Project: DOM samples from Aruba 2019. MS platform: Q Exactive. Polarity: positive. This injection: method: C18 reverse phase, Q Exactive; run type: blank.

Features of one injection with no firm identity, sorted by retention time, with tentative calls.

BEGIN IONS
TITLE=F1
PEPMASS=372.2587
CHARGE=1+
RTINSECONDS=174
84.045 22
87.045 78 C4H7O2+
89.060 999 C4H9O2+
103.039 301 C4H7O3+
107.071 31
130.159 87
131.070 33
133.086 851 C6H13O3+
148.060 31
150.018 25
177.112 223 C8H17O4+
204.816 25
204.937 25
221.138 44
239.149 52 C10H23O6+
260.749 22
279.146 43
283.176 64 C12H27O7+ loss of C4H11NO
327.201 696 C14H31O8+ loss of C2H7N
372.257 93 precursor
END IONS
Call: C16H38NO8+; most likely C16H34O8 as [M+NH4]+. No structure assigned. Class: Organooxygen compounds. Confidence 0.86.
Chance of each structure for C16H34O8 [M+NH4]+: CCOCCOCCOCCOCCOCCOCCOCCO: 0.30; CCC(O)COCCOCCOCCOCCOCCOCCO: 0.05; none of these: 0.65

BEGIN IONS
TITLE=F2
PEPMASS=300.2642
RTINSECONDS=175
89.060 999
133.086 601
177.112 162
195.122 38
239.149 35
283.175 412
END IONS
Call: Low-mass fragments fit 89.060 C4H9O2+.

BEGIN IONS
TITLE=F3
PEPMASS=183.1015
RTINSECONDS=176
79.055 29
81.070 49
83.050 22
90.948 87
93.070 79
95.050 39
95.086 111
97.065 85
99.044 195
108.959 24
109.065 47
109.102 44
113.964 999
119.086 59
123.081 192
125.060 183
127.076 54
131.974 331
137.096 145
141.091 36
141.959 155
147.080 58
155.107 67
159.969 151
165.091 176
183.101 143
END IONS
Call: C10H15O3+; most likely C10H14O3 as [M+H]+. No structure assigned. Some main peaks are unassigned, so the spectrum may be mixed.

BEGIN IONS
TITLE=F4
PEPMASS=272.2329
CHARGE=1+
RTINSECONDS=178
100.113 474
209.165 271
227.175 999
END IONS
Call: Candidate ion formulas, none certain: C14H30N3O2+, score 0.80. The first would be C14H29N3O2 as [M+H]+. If C14H30N3O2+: main product ions: 227.175 C12H23N2O2+, 209.165 C12H21N2O+, 100.113 C6H14N+. Losses from the precursor: C2H7N to 227.175.

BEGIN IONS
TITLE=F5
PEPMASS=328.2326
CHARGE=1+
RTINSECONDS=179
87.045 209 C4H7O2+
89.060 999 C4H9O2+
90.064 120
99.044 929 C5H7O2+
103.039 776 C4H7O3+
103.076 101 C5H11O2+
117.055 80 C5H9O3+
130.159 201
131.071 36
133.086 679 C6H13O3+
134.089 99
147.065 31
161.081 84 C7H13O4+
163.097 48 C7H15O4+
177.099 35
177.112 182 C8H17O4+
191.091 74
195.122 65 C8H19O5+
207.122 44
235.117 42
239.151 44
265.128 128
283.175 642 C12H27O7+ loss of C2H7N
END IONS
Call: Best ion formula, uncertain: C14H34NO7+. Class: Organooxygen compounds. Confidence 0.89.

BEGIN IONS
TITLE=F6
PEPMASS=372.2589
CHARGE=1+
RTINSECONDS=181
87.045 84 C4H7O2+
89.060 999 C4H9O2+
99.045 25
103.039 193 C4H7O3+
130.159 95
133.086 867 C6H13O3+
140.068 35
147.065 37
177.112 216 C8H17O4+
195.123 33
221.138 32
235.116 23
239.149 58 C10H23O6+
279.144 41
283.175 50 C12H27O7+ loss of C4H11NO
327.202 679 C14H31O8+ loss of C2H7N
372.259 95 precursor
END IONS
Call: C16H38NO8+; most likely C16H34O8 as [M+NH4]+. No structure assigned. Class: Organooxygen compounds. Confidence 0.86.
Chance of each structure for C16H34O8 [M+NH4]+: CCOCCOCCOCCOCCOCCOCCOCCO: 0.30; CCC(O)COCCOCCOCCOCCOCCOCCO: 0.05; none of these: 0.65

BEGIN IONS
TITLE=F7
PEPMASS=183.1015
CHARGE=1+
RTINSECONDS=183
79.055 42 C6H7+
81.071 106 C6H9+
83.050 21
85.065 29
90.948 96
91.055 25
93.070 190 C7H9+ loss of C3H6O3
95.050 57 C6H7O+ loss of C4H8O2
95.086 247 C7H11+ loss of C3H4O3
97.065 197 C6H9O+ loss of C4H6O2
99.045 691 C5H7O2+ loss of C5H8O
101.060 30
105.070 22
108.959 20
109.065 70 C7H9O+ loss of C3H6O2
109.101 103 C8H13+ loss of C2H2O3
113.060 25
113.964 999
119.086 147 C9H11+ loss of CH2O2 + H2O
123.081 376 C8H11O+ loss of C2H4O2
125.060 516 C7H9O2+ loss of C3H6O
127.076 146 C7H11O2+ loss of C3H4O
131.974 320
137.060 36
137.096 380 C9H13O+ loss of CH2O2
141.091 91 C8H13O2+ loss of C2H2O
141.959 170
147.080 157 C10H11O+ loss of 2 H2O
155.107 195 C9H15O2+ loss of CO
159.969 140
165.054 20
165.091 467 C10H13O2+ loss of H2O
183.102 377 precursor
END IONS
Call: Composition C10H15O3+; not identified further. Possibly formed in the source. Confidence 1.00.

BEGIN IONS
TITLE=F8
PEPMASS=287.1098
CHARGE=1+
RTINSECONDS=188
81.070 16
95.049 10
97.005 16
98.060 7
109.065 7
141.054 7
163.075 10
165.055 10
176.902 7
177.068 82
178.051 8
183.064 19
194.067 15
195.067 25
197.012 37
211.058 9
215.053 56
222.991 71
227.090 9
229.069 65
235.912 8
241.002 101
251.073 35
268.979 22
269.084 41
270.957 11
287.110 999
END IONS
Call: Low-mass fragments fit 109.065 C7H9O+, 95.049 C6H7O+, 81.070 C6H9+.

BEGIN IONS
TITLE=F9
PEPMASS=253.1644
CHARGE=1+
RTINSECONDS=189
81.892 24
83.050 40 C5H7O+
86.061 37
87.044 26
89.060 693 C4H9O2+
93.070 34
99.045 41 C5H7O2+
103.076 999 C5H11O2+
105.070 46 C8H9+
109.065 26
111.044 35
119.086 33
121.102 41 C9H13+
133.086 336 C6H13O3+
137.096 34
147.081 39
147.102 172 C7H15O3+
151.076 27
160.166 27
161.096 38
175.075 29
177.113 39
189.091 54
193.086 45
193.122 45
194.116 30
218.111 35
235.134 62
253.167 140 precursor
END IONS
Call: Likely 2,5,8,11,14-Pentaoxahexadecan-16-ol, COCCOCCOCCOCCOCCO (C11H24O6, [M+H]+). Class: Organooxygen compounds. Confidence 0.81.
Chance of each structure for C11H24O6 [M+H]+: 2,5,8,11,14-Pentaoxahexadecan-16-ol, COCCOCCOCCOCCOCCO: 0.81; none of these: 0.19

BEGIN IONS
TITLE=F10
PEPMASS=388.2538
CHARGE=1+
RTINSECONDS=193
87.045 195 C4H7O2+
89.060 999 C4H9O2+
99.045 25
103.039 24
131.071 52 C6H11O3+
133.086 630 C6H13O3+
175.098 24
177.112 153 C8H17O4+
219.122 27
239.148 21
268.978 73
270.957 57
283.174 21
288.968 38
327.202 35
371.228 179 C16H35O9+ loss of NH3
END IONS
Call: Likely Octaethylene glycol, OCCOCCOCCOCCOCCOCCOCCOCCO (C16H34O9, [M+NH4]+). Class: Organooxygen compounds. Confidence 0.88.
Chance of each structure for C16H34O9 [M+NH4]+: Octaethylene glycol, OCCOCCOCCOCCOCCOCCOCCOCCO: 0.88; none of these: 0.12

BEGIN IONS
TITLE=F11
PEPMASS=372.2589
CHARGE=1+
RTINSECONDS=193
87.045 62 C4H7O2+
89.060 999 C4H9O2+
99.045 46 C5H7O2+
103.039 173 C4H7O3+
107.071 24
131.070 40 C6H11O3+
133.086 935 C6H13O3+
147.065 25
177.112 261 C8H17O4+
221.139 43
239.149 52 C10H23O6+
279.143 24
283.176 68 C12H27O7+ loss of C4H11NO
327.201 731 C14H31O8+ loss of C2H7N
372.260 93 precursor
END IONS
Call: C16H38NO8+; most likely C16H34O8 as [M+NH4]+. No structure assigned. Class: Organooxygen compounds. Confidence 0.87.
Chance of each structure for C16H34O8 [M+NH4]+: CCOCCOCCOCCOCCOCCOCCOCCO: 0.30; CCC(O)COCCOCCOCCOCCOCCOCCO: 0.05; none of these: 0.65

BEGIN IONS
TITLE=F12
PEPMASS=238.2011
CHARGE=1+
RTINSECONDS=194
83.003 26
87.045 999 C4H7O2+
88.048 515
89.060 28
99.044 78 C5H7O2+
101.060 214 C5H9O2+
103.039 39
103.076 57 C5H11O2+
111.045 32
115.039 32
115.076 29
117.091 253 C6H13O2+
120.967 27
131.035 26
135.065 51
145.834 29
192.104 27
193.144 243 C9H21O4+ loss of C2H7N
220.097 45
220.828 26
END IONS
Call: Best ion formula, uncertain: C11H28NO4+. This spectrum alone may not be enough to confirm it. Confidence 0.63.

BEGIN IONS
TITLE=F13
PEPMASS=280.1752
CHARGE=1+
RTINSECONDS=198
87.045 840 C4H7O2+
89.060 62 C4H9O2+
95.050 60 C6H7O+
97.065 41 C6H9O+
99.044 37
101.024 617 C4H5O3+
101.061 48 C5H9O2+
109.040 30
110.068 35
111.044 61 C6H7O2+
113.024 45 C5H5O3+
113.060 41 C6H9O2+
129.019 44 C5H5O4+
129.055 57 C6H9O3+
141.055 286 C7H9O3+
147.092 44
148.095 41
155.071 40
159.065 93
169.049 363
173.081 77
185.081 41 C9H13O4+ loss of C3H13NO2
187.060 252
217.108 123 C10H17O5+ loss of C2H9NO
227.092 92
245.102 999
262.145 52
END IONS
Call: Best ion formula, uncertain: C12H26NO6+. This ion alone may not settle the call. Confidence 0.60.

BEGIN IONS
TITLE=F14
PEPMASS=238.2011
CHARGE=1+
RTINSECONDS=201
78.934 53
87.040 56
87.044 328 C4H7O2+
99.045 143 C5H7O2+
101.060 201 C5H9O2+
105.034 74
115.076 111 C6H11O2+
117.055 92 C5H9O3+
117.091 958 C6H13O2+
144.041 60
149.060 66
154.040 64
175.134 133 C9H19O3+ loss of C2H9NO
178.088 61
193.144 999 C9H21O4+ loss of C2H7N
220.134 124
238.203 78 precursor
END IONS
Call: Best ion formula, uncertain: C11H28NO4+. Class: Organooxygen compounds. Confidence 0.67.
Chance of each structure for C11H24O4 [M+NH4]+: 1-[1-(1-ethoxypropan-2-yloxy)propan-2-yloxy]propan-2-ol, CCOCC(C)OCC(C)OCC(C)O: 0.12; 3-[3-(3-ethoxypropoxy)propoxy]propan-1-ol, CCOCCCOCCCOCCCO: 0.05; none of these: 0.83

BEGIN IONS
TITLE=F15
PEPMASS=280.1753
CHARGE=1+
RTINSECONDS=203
79.993 36
83.050 132 C5H7O+
85.965 37
87.045 818 C4H7O2+
88.076 106 C4H10NO+
99.044 110 C5H7O2+
101.024 628 C4H5O3+
101.060 65 C5H9O2+
111.045 47 C6H7O2+
113.024 66 C5H5O3+
129.055 54 C6H9O3+
131.034 53 C5H7O4+
141.055 292 C7H9O3+
149.024 64
155.071 79
159.065 115
169.050 336
169.064 69
173.081 90
174.098 44
187.061 180
199.098 47 C10H15O4+ loss of C2H11NO2
216.055 76
217.106 210
220.064 42
220.135 56
227.092 103
234.065 45
245.102 999
262.110 66
262.144 101
END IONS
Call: Best ion formula, uncertain: C12H26NO6+. This ion alone may not settle the call. Confidence 0.82.
